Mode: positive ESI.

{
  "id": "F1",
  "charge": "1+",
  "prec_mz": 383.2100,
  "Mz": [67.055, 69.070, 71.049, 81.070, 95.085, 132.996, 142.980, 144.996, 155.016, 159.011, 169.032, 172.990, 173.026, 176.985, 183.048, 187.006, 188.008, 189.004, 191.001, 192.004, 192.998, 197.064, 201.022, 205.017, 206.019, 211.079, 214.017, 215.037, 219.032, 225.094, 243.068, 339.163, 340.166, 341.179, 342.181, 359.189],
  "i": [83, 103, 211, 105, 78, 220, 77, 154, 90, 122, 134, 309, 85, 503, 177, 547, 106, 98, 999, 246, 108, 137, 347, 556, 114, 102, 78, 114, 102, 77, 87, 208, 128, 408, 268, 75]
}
Low-mass fragments fit 95.085 C7H11+, 81.070 C6H9+, 71.049 C4H7O+, 69.070 C5H9+, 67.055 C5H7+. Formula candidates: C17H35O7S+ (score 0.54, explains 78%). Top candidate: [M+H]+ of C17H34O7S. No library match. RT 8.8 min.

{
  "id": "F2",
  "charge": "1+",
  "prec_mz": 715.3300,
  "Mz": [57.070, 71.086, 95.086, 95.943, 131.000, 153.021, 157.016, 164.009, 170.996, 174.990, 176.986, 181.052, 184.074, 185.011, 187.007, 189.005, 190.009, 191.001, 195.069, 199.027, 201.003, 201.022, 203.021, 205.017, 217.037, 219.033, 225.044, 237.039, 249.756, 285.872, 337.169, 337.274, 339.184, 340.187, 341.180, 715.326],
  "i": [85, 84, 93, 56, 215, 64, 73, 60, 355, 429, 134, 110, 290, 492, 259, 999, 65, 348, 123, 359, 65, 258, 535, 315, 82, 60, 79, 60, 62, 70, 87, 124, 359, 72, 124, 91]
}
Low-mass fragments fit 95.086 C7H11+, 71.086 C5H11+, 57.070 C4H9+. Formula: undetermined. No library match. RT 8.8 min.

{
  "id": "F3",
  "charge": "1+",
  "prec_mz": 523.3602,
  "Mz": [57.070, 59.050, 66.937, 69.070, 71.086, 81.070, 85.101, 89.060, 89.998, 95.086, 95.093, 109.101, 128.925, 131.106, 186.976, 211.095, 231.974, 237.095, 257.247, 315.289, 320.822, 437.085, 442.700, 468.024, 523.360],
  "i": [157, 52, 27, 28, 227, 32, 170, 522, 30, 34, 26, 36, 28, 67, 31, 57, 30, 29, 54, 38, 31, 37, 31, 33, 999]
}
Low-mass fragments fit 109.101 C8H13+, 95.086 C7H11+, 89.060 C4H9O2+, 85.101 C6H13+, 81.070 C6H9+, 71.086 C5H11+, 59.050 C3H7O+, 57.070 C4H9+. Formula: undetermined. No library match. RT 8.9 min.

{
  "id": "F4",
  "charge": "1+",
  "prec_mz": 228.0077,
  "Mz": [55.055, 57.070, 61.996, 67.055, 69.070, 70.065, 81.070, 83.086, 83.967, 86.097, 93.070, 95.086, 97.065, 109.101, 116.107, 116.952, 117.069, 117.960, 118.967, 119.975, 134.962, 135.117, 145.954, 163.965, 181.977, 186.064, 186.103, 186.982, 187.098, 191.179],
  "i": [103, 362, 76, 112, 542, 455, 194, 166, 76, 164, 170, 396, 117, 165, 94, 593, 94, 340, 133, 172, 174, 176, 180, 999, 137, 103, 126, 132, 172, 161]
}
Likely inorganic or metal-containing ion. This scan alone may not settle the call. (p = 0.78). RT 8.7 min.

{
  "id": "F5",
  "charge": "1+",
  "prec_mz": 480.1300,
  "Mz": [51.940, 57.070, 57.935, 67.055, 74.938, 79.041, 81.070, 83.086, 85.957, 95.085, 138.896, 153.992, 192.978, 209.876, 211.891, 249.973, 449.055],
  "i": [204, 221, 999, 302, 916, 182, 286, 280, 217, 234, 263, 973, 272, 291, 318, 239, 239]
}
Low-mass fragments fit 95.085 C7H11+, 83.086 C6H11+, 81.070 C6H9+, 67.055 C5H7+, 57.070 C4H9+. Formula: undetermined. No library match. RT 8.8 min.

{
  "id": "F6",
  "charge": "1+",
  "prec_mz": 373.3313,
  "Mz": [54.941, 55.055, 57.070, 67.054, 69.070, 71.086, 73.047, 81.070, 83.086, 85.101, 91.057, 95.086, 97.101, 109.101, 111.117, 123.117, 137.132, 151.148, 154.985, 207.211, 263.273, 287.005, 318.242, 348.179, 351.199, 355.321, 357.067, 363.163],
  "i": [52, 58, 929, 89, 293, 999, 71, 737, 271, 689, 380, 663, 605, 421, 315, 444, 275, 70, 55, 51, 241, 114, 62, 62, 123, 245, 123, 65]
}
Precursor loses H2O to 355.321. Likely the lipid MG 19:0 (C22H44O4, [M+H]+). (p = 0.81). RT 8.8 min.

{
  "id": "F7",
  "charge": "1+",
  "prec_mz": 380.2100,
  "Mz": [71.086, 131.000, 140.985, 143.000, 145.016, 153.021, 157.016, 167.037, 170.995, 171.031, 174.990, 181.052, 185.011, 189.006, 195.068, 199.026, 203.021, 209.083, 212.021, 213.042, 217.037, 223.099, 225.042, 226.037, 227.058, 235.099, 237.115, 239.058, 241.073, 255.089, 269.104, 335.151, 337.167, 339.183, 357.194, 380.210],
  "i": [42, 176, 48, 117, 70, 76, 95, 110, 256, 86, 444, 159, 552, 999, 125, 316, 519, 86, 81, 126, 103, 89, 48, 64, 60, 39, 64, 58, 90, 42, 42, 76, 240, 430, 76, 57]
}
Likely metal adduct ion. (p = 0.87). RT 8.8 min.

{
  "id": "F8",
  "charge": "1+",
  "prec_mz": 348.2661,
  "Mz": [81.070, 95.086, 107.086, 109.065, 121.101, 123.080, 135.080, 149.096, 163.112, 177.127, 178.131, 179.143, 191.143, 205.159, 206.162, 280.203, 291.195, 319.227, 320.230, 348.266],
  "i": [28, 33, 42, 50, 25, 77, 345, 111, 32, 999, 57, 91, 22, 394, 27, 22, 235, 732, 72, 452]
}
Low-mass fragments fit 149.096 C10H13O+, 135.080 C9H11O+, 123.080 C8H11O+. Formula: undetermined. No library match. RT 8.8 min.

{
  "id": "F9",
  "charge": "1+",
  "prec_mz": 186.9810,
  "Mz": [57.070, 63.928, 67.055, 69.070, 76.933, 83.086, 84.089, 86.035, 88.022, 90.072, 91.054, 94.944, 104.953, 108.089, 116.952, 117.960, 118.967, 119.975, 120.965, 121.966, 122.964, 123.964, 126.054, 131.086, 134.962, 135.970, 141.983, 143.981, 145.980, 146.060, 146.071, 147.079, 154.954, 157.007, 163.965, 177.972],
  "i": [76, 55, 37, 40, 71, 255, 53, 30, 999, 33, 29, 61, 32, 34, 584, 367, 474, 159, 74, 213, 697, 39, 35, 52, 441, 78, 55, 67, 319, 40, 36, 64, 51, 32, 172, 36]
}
Likely inorganic or metal-containing ion. (p = 0.80). RT 8.8 min.

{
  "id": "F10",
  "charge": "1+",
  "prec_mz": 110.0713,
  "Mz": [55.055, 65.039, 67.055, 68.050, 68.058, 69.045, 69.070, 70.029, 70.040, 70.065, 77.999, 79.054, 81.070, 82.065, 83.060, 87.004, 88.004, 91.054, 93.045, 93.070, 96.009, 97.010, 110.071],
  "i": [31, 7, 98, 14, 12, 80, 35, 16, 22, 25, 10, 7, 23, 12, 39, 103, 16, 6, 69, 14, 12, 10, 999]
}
Precursor loses NH3 to 93.045, HCN to 83.060. Composition C5H8N3+; not identified further. RT 8.8 min.

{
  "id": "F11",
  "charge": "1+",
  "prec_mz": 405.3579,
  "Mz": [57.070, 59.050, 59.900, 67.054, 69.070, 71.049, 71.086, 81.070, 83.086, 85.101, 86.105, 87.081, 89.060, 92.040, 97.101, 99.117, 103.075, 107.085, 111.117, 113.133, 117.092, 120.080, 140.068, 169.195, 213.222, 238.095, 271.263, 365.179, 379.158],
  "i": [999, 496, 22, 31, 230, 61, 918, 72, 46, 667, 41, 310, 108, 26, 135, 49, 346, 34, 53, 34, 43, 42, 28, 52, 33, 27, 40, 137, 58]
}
Peaks explained: 71.086 C5H11+, 57.070 C4H9+. Likely formula C23H48O5 ([M+H]+, ion C23H49O5+). (p = 0.79). RT 8.7 min.

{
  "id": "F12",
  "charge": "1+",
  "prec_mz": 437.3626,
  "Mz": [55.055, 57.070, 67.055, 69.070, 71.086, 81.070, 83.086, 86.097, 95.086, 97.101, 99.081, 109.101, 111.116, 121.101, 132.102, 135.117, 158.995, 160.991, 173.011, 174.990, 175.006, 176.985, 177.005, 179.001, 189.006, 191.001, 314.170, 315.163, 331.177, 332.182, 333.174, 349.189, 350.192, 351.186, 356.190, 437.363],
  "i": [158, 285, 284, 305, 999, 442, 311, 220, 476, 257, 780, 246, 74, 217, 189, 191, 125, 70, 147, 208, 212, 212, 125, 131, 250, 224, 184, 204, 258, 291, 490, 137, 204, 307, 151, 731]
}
Low-mass fragments fit 99.081 C6H11O+, 95.086 C7H11+, 83.086 C6H11+, 81.070 C6H9+, 71.086 C5H11+, 69.070 C5H9+, 67.055 C5H7+, 57.070 C4H9+. Formula: undetermined. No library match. RT 8.7 min.

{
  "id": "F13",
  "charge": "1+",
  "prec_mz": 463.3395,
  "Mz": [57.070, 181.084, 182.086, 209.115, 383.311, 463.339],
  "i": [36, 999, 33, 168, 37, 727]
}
Fragments: 209.115 C10H18NaO3+, 181.084 C8H14NaO3+. Tentative composition C26H48NaO5+. (p = 0.60). RT 8.9 min.

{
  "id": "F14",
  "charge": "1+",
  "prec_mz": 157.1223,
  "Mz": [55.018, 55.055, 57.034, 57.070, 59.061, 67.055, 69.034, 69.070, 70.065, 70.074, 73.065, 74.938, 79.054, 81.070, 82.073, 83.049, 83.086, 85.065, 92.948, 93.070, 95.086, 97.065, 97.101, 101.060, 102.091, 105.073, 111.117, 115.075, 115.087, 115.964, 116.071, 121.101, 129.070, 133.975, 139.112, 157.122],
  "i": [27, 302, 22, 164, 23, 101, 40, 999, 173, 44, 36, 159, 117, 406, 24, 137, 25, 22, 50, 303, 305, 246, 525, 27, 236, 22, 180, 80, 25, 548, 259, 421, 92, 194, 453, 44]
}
Precursor loses H2O to 139.112, 2 H2O to 121.101, CH2O2 to 111.117, C2H4O2 to 97.101. Low-mass fragments fit 139.112 C9H15O+, 102.091 C5H12NO+, 97.101 C7H13+, 97.065 C6H9O+, 95.086 C7H11+, 81.070 C6H9+, 69.070 C5H9+, 55.055 C4H7+. Formula: undetermined. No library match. RT 8.8 min.

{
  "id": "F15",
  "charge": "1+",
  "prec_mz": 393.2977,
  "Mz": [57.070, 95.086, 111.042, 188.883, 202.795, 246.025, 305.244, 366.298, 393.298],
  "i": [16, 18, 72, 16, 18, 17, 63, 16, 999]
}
Peaks explained: 305.244 C18H34NaO2+, 111.042 C4H8NaO2+, 95.086 C7H11+. Likely formula C22H42O4 ([M+Na]+, ion C22H42NaO4+). Class: Fatty Acyls. (p = 0.70). RT 8.9 min.
Candidates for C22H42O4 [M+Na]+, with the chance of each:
  Di(2-ethylhexyl) adipate, CCCCC(CC)COC(=O)CCCCC(=O)OCC(CC)CCCC 0.30
  2-hydroxy myristic acid-C8:0, CCCCCCCCCCCC(CC(=O)O)OC(=O)CCCCCCC 0.05
  2-acetyloxyethyl octadecanoate, CCCCCCCCCCCCCCCCCC(=O)OCCOC(C)=O 0.04
  something else 0.61

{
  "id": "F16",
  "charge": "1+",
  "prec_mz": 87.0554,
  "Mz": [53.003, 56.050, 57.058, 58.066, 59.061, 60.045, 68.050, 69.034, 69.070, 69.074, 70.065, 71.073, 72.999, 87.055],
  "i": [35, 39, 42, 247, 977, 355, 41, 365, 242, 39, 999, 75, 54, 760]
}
Precursor loses HCN to 60.045, CO to 59.061. Likely formula C3H6N2O ([M+H]+, ion C3H7N2O+). RT 8.7 min.

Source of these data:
Source: Escherichia coli
Mass spectrometer: Q Exactive
Preparation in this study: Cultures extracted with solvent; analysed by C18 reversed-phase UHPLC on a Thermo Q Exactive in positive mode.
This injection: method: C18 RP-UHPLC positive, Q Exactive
Project: cheese cultures - Jan 2018
